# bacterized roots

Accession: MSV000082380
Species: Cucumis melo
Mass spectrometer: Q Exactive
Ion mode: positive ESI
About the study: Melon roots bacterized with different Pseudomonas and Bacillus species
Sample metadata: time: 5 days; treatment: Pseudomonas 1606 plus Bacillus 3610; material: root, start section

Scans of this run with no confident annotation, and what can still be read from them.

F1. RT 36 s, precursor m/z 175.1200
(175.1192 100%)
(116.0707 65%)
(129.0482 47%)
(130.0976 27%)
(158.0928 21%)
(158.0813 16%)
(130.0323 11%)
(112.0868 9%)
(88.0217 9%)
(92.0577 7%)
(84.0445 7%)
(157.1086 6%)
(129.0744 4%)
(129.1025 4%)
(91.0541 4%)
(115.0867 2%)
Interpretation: Mass differences fit NH3 to 158.0928, CH3NO to 130.0976. Peaks explained: 158.0928 C6H12N3O2+, 130.0976 C5H12N3O+, 116.0707 C5H10NO2+, 112.0868 C5H10N3+. [M+H]+ of C6H14N4O2, probably Arginine, NC(N)=NCCCC(N)C(=O)O. (p = 0.71).
Ranked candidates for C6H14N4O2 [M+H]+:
- Arginine, NC(N)=NCCCC(N)C(=O)O, p=0.71
- not listed, p=0.29

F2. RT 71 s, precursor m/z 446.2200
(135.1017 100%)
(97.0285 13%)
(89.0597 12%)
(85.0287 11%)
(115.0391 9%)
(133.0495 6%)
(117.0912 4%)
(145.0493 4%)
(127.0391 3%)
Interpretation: Fragments with one fitting formula: 135.1017 C6H15O3+, 115.0391 C5H7O3+, 97.0285 C5H5O2+, 89.0597 C4H9O2+, 85.0287 C4H5O2+. Candidate ion formulas, none certain: C21H36NO7S+ 0.09.

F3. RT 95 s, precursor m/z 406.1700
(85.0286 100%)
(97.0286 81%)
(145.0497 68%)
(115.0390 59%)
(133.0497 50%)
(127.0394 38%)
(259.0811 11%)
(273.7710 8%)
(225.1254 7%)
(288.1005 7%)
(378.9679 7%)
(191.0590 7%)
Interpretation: Fragments with one fitting formula: 145.0497 C6H9O4+, 133.0497 C5H9O4+, 127.0394 C6H7O3+, 115.0390 C5H7O3+, 97.0286 C5H5O2+, 85.0286 C4H5O2+. Candidate ion formulas, none certain: C17H28NO10+ 0.38. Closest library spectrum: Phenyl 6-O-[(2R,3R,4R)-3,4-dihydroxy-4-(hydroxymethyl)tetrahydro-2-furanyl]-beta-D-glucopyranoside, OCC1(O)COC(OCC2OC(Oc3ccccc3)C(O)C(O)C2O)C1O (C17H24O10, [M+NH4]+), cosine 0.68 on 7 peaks; too weak to name it.

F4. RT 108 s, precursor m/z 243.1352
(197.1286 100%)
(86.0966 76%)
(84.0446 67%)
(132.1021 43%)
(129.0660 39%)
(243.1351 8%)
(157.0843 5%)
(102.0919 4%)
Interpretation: Mass differences fit CH2O2 to 197.1286. Fragments: 197.1286 C10H17N2O2+, 132.1021 C6H14NO2+, 86.0966 C5H12N+, 84.0446 C4H6NO+. Likely formula C11H18N2O4 ([M+H]+, ion C11H19N2O4+). (p = 0.83).
Ranked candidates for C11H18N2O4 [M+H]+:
- 3-(5-butan-2-yl-3,6-dioxopiperazin-2-yl)propanoic acid, CCC(C)C1NC(=O)C(CCC(=O)O)NC1=O, p=0.05
- PyroglutamylIsoleucine, CCC(C)C(NC(=O)C1CCC(=O)N1)C(=O)O, p=0.05
- Pyroglutamylleucine, CC(C)CC(NC(=O)C1CCC(=O)N1)C(=O)O, p=0.05
- not listed, p=0.85

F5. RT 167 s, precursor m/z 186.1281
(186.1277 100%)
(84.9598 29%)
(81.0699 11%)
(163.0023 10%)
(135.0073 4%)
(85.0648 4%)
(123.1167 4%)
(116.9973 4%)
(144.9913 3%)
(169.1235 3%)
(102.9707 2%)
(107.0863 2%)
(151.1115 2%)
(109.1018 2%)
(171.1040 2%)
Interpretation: Fragments with one fitting formula: 107.0863 C8H11+, 81.0699 C6H9+.

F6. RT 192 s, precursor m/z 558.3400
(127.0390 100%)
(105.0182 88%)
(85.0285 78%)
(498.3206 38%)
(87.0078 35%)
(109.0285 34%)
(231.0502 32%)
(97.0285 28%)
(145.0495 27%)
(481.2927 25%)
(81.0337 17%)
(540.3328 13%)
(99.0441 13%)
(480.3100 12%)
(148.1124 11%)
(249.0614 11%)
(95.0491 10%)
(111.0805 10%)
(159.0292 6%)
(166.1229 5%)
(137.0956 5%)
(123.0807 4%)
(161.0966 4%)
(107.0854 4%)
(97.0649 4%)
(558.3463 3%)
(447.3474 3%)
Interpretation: Candidate ion formulas, none certain: C25H53NO10P+ 0.62; C30H49NNaO7+ 0.19. Top candidate: [M+H]+ of C25H52NO10P. Assuming C25H53NO10P+: peaks explained: 498.3206 C23H49NO8P+, 127.0390 C6H7O3+, 109.0285 C6H5O2+, 105.0182 C3H5O4+, 87.0078 C3H3O3+, 85.0285 C4H5O2+.

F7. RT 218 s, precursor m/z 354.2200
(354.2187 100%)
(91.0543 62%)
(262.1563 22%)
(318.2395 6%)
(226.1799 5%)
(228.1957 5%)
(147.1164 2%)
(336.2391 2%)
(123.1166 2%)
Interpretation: Fragment formulas: 262.1563 C13H25ClNO2+, 228.1957 C13H26NO2+, 226.1799 C13H24NO2+, 91.0543 C7H7+. Ion formula probably C20H33ClNO2+. (p = 0.73)

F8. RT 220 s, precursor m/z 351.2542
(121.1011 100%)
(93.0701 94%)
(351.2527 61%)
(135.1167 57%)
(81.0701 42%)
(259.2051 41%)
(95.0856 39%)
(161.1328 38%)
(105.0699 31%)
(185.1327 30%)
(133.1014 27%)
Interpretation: Peaks explained: 135.1167 C10H15+, 93.0701 C7H9+, 81.0701 C6H9+. Ion formula probably C21H35O4+. (p = 0.75)

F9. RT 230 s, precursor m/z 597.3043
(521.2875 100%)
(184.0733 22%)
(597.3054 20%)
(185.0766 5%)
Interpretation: Ion formula probably C32H46NaO9+. This ion alone may not settle the call. (p = 0.81)

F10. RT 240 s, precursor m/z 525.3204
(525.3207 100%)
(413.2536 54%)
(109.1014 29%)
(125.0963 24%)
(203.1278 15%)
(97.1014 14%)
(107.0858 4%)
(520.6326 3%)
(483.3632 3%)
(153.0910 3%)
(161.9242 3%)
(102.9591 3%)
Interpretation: Fragments with one fitting formula: 125.0963 C8H13O+, 109.1014 C8H13+, 107.0858 C8H11+, 97.1014 C7H13+. Candidate ion formulas, none certain: C25H50O9P+ 0.49.

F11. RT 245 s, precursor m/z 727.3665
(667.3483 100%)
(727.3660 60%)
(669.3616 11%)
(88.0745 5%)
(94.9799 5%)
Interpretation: Ion formula probably C38H56NaO12+. (p = 0.88).
Ranked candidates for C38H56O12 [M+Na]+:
- CC(=O)OC1CC23CC24CCC(OC2OC(CO)C(O)C(O)C2O)C(C)(C)C4CC=C3C2(C)CC3(O)OC(C(=O)C4OC4(C)C)C(C)C3C12C, p=0.42
- CC(=O)OC1CC23CC24CCC(OC2OC(C(O)CO)C(O)C2O)C(C)(C)C4CC=C3C2(C)C1(C)CC1C(C)C(C(=O)C3OC3(C)C)OC12O, p=0.06
- not listed, p=0.52

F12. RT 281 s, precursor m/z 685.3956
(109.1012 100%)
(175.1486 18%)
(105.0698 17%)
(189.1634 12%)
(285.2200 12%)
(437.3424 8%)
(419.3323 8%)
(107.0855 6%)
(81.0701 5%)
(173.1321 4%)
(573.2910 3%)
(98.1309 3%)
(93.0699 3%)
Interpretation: Candidate ion formulas, none certain: C39H57O10+ 0.68. Top candidate: [M+H]+ of C39H56O10. Assuming C39H57O10+: peaks explained: 175.1486 C13H19+, 109.1012 C8H13+, 105.0698 C8H9+.

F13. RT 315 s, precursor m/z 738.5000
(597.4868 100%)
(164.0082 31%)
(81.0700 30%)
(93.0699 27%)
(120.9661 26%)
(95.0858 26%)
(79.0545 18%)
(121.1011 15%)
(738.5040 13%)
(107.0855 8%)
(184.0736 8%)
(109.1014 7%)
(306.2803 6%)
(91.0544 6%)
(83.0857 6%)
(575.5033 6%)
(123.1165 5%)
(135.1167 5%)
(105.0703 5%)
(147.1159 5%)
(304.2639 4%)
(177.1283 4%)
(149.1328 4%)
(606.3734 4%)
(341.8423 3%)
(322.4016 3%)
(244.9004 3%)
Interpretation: Fragments with one fitting formula: 109.1014 C8H13+, 107.0855 C8H11+, 95.0858 C7H11+, 93.0699 C7H9+, 91.0544 C7H7+, 83.0857 C6H11+, 81.0700 C6H9+, 79.0545 C6H7+.

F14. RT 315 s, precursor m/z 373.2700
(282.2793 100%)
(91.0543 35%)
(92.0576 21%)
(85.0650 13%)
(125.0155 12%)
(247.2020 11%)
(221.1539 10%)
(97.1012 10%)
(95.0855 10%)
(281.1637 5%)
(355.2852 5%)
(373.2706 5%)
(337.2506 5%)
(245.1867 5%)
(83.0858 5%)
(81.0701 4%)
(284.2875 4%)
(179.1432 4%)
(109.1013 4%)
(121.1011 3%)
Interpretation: Fragments with one fitting formula: 97.1012 C7H13+, 95.0855 C7H11+, 91.0543 C7H7+, 85.0650 C5H9O+. Often a marker: 91.0543 (benzyl or tropylium); isomers are possible. Candidate ion formulas, none certain: C19H37N2O5+ 0.39.

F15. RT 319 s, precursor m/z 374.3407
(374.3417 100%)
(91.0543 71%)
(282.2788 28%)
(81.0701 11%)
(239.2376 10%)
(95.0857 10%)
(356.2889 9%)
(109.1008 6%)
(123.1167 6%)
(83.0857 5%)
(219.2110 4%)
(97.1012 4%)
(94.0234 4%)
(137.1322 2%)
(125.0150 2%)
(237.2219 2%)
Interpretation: Main product ions: 282.2788 C18H36NO+, 239.2376 C16H31O+, 109.1008 C8H13+, 95.0857 C7H11+, 91.0543 C7H7+, 81.0701 C6H9+. Likely formula C25H44NO ([M]+, ion C25H44NO+). Class: Benzene and substituted derivatives. (p = 0.86).
Ranked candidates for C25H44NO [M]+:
- benzyl-hexadecanoyl-dimethylazanium, CCCCCCCCCCCCCCCC(=O)[N+](C)(C)Cc1ccccc1, p=0.26
- CCCCCCCCCCC(=O)CCCCC[N+](C)(C)Cc1ccccc1 (in silico), p=0.06
- not listed, p=0.68

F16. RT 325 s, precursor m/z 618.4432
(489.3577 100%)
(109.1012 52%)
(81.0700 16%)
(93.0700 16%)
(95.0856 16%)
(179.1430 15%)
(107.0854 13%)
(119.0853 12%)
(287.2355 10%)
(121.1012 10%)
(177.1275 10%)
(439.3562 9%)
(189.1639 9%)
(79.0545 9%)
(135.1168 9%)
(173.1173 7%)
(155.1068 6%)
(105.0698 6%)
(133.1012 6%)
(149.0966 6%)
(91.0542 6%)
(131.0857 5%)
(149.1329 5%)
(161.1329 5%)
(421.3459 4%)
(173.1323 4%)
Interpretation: Fragments with one fitting formula: 135.1168 C10H15+, 119.0853 C9H11+, 109.1012 C8H13+, 107.0854 C8H11+, 95.0856 C7H11+, 93.0700 C7H9+, 81.0700 C6H9+, 79.0545 C6H7+.

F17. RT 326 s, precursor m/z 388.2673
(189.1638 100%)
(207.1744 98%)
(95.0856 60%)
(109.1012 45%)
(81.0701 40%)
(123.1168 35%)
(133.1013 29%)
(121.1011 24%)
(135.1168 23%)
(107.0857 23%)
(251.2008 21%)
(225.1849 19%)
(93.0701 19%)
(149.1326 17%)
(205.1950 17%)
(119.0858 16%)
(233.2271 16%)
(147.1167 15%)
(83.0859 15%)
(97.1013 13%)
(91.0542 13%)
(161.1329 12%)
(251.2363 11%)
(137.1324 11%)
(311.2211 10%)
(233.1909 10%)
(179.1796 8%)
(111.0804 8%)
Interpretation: Fragments with one fitting formula: 135.1168 C10H15+, 133.1013 C10H13+, 123.1168 C9H15+, 109.1012 C8H13+, 107.0857 C8H11+, 95.0856 C7H11+, 93.0701 C7H9+, 81.0701 C6H9+. Candidate ion formulas, none certain: C24H38NOS+ 0.18; C18H39NNaO6+ 0.09.

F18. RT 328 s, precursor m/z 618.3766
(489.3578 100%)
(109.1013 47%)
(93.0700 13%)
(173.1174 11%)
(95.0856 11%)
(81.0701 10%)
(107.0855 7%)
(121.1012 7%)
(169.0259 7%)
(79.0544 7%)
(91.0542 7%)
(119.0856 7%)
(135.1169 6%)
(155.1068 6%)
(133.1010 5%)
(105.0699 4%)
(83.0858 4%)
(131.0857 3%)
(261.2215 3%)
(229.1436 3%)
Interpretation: Main product ions: 489.3578 C30H49O5+, 109.1013 C8H13+, 93.0700 C7H9+. Likely formula C31H53O9P ([M+NH4]+, ion C31H57NO9P+). (p = 0.77).
Ranked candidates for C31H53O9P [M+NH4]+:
- CCC=CCC=CCC=CCCCCCCCC(=O)OC(COC(=O)CCCCCCCC=O)COP(=O)(O)OC (in silico), p=0.06
- CCC=CCC=CCC=CCCCCCCCC(=O)OCC(COP(=O)(O)OC)OC(=O)CCCCCCCC=O (in silico), p=0.06
- not listed, p=0.88

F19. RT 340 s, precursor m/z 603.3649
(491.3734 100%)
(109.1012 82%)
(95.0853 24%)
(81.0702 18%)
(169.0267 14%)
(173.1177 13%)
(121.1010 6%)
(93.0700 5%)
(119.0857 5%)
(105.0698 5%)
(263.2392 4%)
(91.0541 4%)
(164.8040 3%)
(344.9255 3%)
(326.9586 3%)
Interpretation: Fragments with one fitting formula: 173.1177 C9H17O3+, 109.1012 C8H13+, 95.0853 C7H11+, 93.0700 C7H9+, 81.0702 C6H9+. Candidate ion formulas, none certain: C31H56O9P+ 0.22.
